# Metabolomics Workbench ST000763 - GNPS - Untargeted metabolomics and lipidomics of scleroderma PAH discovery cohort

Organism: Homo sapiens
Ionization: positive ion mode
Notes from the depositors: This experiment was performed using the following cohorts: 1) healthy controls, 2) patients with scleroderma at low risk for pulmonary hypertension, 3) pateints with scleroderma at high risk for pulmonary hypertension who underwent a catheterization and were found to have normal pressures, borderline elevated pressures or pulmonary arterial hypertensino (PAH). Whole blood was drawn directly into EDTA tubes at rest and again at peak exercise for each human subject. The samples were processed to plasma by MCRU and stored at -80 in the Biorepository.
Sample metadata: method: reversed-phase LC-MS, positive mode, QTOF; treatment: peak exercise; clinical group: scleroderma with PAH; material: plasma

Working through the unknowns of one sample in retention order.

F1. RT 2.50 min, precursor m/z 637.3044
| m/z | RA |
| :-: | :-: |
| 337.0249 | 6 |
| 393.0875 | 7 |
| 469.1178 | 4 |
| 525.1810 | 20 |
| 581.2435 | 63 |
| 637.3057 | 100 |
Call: Tentative composition C33H51O8P2+. This ion alone may not settle the call.
Annotated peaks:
  393.0875: C15H23O8P2+
  469.1178: C21H27O8P2+
  525.1810: C25H35O8P2+
  581.2435: C29H43O8P2+
  637.3057: C33H51O8P2+ (precursor)

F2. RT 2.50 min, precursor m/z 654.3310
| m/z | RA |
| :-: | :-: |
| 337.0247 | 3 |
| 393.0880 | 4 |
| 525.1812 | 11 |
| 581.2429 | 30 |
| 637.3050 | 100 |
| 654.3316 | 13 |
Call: Tentatively CC(C)(C)c1ccc(OP2(=O)OCC3(CO2)COP(=O)(Oc2ccc(C(C)(C)C)cc2C(C)(C)C)OC3)c(C(C)(C)C)c1 (C33H50O8P2, [M+NH4]+).
Annotated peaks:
  393.0880: C15H23O8P2+
  525.1812: C25H35O8P2+
  581.2429: C29H43O8P2+
  637.3050: C33H51O8P2+
  654.3316: C33H54NO8P2+ (precursor)
Possible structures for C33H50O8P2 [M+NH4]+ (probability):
  63% CC(C)(C)c1ccc(OP2(=O)OCC3(CO2)COP(=O)(Oc2ccc(C(C)(C)C)cc2C(C)(C)C)OC3)c(C(C)(C)C)c1
  37% not listed

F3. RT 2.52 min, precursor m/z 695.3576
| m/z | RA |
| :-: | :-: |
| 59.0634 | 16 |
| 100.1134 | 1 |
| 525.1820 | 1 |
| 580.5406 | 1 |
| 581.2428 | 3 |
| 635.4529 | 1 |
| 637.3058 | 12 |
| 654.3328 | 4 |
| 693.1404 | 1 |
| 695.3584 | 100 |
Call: Tentative composition C35H57N2O8P2+. This ion alone may not settle the call.
Annotated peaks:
  581.2428: C29H43O8P2+
  637.3058: C33H51O8P2+
  654.3328: C33H54NO8P2+
  695.3584: C35H57N2O8P2+ (precursor)

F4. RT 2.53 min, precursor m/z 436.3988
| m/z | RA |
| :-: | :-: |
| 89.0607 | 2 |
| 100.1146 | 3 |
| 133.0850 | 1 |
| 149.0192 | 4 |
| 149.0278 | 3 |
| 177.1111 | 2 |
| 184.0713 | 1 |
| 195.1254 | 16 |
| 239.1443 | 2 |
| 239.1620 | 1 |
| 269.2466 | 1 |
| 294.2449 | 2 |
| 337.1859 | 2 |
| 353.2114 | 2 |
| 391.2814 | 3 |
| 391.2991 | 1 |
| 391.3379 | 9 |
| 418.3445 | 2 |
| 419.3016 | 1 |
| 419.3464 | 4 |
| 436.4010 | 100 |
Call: Tentative composition C24H54NO5+.

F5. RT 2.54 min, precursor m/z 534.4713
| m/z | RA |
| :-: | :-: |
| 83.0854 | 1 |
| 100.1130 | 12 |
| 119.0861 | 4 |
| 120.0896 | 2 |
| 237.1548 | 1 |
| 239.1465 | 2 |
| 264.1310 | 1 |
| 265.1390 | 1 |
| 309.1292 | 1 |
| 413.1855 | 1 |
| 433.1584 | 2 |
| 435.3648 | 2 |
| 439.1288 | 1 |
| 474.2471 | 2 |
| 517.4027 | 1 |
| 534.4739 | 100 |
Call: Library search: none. No confident formula. Low-mass fragments fit 119.0861 C9H11+, 100.1130 C6H14N+, 83.0854 C6H11+.

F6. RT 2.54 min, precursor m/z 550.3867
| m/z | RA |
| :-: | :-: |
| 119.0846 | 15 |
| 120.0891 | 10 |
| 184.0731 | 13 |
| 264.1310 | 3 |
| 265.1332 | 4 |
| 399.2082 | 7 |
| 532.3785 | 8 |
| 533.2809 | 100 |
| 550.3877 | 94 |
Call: Ion formula C28H57NO7P+; adduct and structure open.

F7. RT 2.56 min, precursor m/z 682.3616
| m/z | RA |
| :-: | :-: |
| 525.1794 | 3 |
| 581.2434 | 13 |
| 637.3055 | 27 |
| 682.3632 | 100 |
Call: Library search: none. Candidate ion formulas, none certain: C31H56NO15+, score 0.25. Neutral losses: C2H7N to 637.3055.

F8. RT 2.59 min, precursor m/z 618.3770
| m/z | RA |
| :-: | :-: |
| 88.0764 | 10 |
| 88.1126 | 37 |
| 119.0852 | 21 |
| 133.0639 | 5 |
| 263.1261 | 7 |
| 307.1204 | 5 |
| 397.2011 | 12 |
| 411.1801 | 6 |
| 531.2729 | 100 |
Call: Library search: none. Candidate ion formulas, none certain: C31H57NO9P+, score 0.23. Low-mass fragments fit 119.0852 C9H11+, 88.1126 C5H14N+, 88.0764 C4H10NO+.

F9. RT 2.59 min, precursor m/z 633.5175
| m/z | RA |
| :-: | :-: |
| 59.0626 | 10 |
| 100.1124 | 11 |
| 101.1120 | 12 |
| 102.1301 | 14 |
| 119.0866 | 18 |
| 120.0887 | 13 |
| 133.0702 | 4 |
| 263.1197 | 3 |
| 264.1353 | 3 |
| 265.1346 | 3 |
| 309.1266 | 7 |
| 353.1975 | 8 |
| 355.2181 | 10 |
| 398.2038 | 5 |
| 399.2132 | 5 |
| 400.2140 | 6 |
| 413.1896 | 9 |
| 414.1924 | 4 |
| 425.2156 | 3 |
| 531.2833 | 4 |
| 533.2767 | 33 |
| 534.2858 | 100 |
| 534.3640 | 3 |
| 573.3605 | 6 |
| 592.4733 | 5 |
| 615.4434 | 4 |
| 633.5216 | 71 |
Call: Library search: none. No confident formula. Low-mass fragments fit 119.0866 C9H11+, 100.1124 C6H14N+.

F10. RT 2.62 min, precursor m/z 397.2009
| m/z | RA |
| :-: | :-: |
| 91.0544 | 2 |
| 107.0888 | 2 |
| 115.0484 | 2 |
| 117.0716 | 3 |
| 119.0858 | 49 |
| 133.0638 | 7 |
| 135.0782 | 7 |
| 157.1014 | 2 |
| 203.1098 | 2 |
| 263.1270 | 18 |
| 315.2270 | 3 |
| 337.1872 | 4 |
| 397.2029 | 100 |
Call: Ion formula C24H29O5+; adduct and structure open. A better scan would help confirm this.
Annotated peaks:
  119.0858: C9H11+
  133.0638: C9H9O+
  157.1014: C12H13+
  263.1270: C15H19O4+
  397.2029: C24H29O5+ (precursor)

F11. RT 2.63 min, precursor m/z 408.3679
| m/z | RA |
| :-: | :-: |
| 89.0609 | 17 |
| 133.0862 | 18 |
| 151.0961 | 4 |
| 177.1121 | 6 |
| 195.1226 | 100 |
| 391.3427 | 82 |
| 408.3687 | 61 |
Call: Tentatively 2-[2-[2-(2-tetradecoxyethoxy)ethoxy]ethoxy]ethanol, CCCCCCCCCCCCCCOCCOCCOCCOCCO or a related isomer (C22H46O5, [M+NH4]+).
Annotated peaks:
  151.0961: C6H15O4+
  195.1226: C8H19O5+
  391.3427: C22H47O5+
  408.3687: C22H50NO5+ (precursor)
Possible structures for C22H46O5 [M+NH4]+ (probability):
  51% 2-[2-[2-(2-tetradecoxyethoxy)ethoxy]ethoxy]ethanol, CCCCCCCCCCCCCCOCCOCCOCCOCCO
  49% not listed

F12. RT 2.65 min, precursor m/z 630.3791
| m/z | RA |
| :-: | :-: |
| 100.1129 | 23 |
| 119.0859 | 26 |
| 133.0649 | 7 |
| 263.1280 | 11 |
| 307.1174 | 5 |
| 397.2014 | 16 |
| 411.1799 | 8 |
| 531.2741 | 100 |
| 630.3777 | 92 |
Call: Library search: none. Candidate ion formulas, none certain: C39H52NO6+, score 0.17. Low-mass fragments fit 119.0859 C9H11+, 100.1129 C6H14N+.

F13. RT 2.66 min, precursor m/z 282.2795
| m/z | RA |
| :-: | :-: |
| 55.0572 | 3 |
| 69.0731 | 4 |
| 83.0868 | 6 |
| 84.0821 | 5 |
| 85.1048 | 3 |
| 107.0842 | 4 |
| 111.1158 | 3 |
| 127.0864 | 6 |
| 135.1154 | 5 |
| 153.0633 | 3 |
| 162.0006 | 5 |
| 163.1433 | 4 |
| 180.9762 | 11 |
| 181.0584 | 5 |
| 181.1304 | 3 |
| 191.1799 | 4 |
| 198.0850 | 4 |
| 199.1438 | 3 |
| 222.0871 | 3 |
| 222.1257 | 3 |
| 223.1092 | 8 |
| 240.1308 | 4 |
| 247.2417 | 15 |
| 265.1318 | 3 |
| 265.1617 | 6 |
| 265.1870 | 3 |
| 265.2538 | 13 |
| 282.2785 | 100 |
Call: Tentative composition C18H36NO+.

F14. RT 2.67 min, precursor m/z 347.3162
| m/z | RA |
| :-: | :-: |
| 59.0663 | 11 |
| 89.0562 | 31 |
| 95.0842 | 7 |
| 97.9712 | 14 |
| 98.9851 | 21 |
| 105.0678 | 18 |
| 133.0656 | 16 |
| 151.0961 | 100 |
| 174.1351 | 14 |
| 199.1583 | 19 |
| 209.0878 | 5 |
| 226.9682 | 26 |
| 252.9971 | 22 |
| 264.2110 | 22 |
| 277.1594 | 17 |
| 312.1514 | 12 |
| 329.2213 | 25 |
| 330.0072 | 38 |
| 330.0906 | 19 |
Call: Ion formula C20H43O4+; adduct and structure open. A better scan would help confirm this.

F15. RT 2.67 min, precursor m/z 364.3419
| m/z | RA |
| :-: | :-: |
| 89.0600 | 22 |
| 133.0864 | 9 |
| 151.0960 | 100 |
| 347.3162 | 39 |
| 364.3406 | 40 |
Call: Likely 2-[2-(2-tetradecoxyethoxy)ethoxy]ethanol, CCCCCCCCCCCCCCOCCOCCOCCO or a close isomer (C20H42O4, [M+NH4]+). Likely class: Organooxygen compounds.
Annotated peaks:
  151.0960: C6H15O4+
  347.3162: C20H43O4+
  364.3406: C20H46NO4+ (precursor)
Possible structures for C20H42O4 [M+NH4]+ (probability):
  72% 2-[2-(2-tetradecoxyethoxy)ethoxy]ethanol, CCCCCCCCCCCCCCOCCOCCOCCO
  28% not listed

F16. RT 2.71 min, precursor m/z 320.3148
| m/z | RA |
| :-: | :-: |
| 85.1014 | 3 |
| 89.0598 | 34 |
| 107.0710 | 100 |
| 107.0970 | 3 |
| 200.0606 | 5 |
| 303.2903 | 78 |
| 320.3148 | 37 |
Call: Tentatively 2-(2-tetradecoxyethoxy)ethanol, CCCCCCCCCCCCCCOCCOCCO or a related isomer (C18H38O3, [M+NH4]+).
Annotated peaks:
  107.0710: C4H11O3+
  303.2903: C18H39O3+
  320.3148: C18H42NO3+ (precursor)
Possible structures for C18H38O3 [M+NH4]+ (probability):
  62% 2-(2-tetradecoxyethoxy)ethanol, CCCCCCCCCCCCCCOCCOCCO
  38% not listed

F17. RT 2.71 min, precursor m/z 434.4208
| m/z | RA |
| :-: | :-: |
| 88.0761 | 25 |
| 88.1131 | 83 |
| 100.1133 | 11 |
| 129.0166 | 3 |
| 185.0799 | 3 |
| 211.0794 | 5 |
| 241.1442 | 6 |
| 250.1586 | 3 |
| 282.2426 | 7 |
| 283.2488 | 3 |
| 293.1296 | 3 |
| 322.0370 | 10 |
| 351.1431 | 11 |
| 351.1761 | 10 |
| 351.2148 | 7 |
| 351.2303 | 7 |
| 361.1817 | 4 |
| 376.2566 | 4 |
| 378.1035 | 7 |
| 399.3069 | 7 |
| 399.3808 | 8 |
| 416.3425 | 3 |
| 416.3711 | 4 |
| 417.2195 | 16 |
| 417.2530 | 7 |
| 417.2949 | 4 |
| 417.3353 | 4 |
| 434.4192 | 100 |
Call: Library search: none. No confident formula. Low-mass fragments fit 88.1131 C5H14N+, 88.0761 C4H10NO+.

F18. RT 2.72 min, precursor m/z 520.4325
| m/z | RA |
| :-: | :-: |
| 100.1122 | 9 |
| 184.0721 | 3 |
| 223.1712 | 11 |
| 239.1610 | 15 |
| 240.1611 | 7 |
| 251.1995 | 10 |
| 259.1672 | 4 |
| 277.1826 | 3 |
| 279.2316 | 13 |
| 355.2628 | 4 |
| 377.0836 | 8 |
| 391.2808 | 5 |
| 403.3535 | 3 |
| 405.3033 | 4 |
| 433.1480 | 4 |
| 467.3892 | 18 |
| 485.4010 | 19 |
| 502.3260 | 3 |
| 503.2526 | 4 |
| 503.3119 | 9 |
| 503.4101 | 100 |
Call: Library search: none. Candidate ion formulas, none certain: C32H58NO4+, score 0.17. Low-mass fragments fit 100.1122 C6H14N+.

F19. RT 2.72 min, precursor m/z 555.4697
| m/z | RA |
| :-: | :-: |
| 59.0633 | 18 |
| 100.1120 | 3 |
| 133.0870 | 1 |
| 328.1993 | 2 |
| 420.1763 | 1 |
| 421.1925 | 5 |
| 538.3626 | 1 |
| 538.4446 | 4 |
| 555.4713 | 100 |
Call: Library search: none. No confident formula. Neutral losses: NH3 to 538.4446. Low-mass fragments fit 100.1120 C6H14N+.
